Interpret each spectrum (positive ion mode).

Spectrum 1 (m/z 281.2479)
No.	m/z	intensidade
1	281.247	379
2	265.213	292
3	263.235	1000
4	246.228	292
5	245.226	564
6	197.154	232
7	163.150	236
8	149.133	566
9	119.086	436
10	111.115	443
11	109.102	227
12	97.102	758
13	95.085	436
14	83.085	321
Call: Composition C18H33O2+; not identified further. This scan alone may not settle the call. Elutes at 6.4 min.

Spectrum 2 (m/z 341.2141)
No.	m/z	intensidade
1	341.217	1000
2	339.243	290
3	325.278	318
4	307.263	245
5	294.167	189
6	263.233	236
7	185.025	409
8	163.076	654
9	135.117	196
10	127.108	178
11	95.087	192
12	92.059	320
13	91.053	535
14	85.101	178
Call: Small ions: 135.117 C10H15+, 85.101 C6H13+. Elutes at 6.4 min.

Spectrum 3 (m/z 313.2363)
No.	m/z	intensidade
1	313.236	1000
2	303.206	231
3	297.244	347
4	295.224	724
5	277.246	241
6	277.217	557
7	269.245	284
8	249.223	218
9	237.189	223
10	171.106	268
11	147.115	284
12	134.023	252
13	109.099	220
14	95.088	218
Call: Tentative composition C18H33O4+. This scan alone may not settle the call. Elutes at 6.4 min.

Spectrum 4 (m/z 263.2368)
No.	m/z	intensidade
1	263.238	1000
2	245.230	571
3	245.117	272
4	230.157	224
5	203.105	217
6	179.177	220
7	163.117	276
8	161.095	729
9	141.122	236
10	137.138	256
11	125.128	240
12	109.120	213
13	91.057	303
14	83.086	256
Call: Tentative composition C18H31O+. This scan alone may not settle the call. Much of the strong signal is not assigned to this ion. Elutes at 6.4 min.

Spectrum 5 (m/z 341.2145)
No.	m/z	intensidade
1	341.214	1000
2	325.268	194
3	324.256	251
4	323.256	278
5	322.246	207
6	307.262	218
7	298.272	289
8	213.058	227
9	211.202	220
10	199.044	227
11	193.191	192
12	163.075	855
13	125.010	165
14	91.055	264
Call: No confident match or formula. Elutes at 6.4 min.

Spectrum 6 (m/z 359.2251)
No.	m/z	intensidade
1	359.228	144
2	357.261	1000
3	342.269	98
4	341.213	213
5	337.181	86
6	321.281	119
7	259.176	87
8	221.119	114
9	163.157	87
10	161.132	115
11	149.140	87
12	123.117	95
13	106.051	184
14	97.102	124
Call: Neutral losses: H2O to 341.213. Small ions: 161.132 C12H17+, 149.140 C5H17N4O+, 123.117 C9H15+. Elutes at 6.4 min.

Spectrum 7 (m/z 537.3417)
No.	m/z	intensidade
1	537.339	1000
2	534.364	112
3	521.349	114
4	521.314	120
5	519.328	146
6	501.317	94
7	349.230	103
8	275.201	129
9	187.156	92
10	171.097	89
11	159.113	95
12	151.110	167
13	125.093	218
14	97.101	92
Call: Small ions: 97.101 C7H13+. Elutes at 6.4 min.

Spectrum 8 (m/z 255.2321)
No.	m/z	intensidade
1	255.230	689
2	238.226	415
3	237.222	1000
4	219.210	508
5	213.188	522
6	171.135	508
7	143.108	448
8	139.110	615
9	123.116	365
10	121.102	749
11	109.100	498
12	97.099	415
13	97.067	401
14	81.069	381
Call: Neutral losses: H2O to 237.222, 2 H2O to 219.210. Small ions: 143.108 C8H15O2+, 123.116 C9H15+, 81.069 C6H9+. Elutes at 6.5 min.

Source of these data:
Listed for the study as a whole: Homo sapiens, environmental samples
Acquired on: maXis
Preparation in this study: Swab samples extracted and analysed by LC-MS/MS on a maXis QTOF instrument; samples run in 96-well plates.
Sample: material: house floor surface
Study: Amazon skin and environmental samples
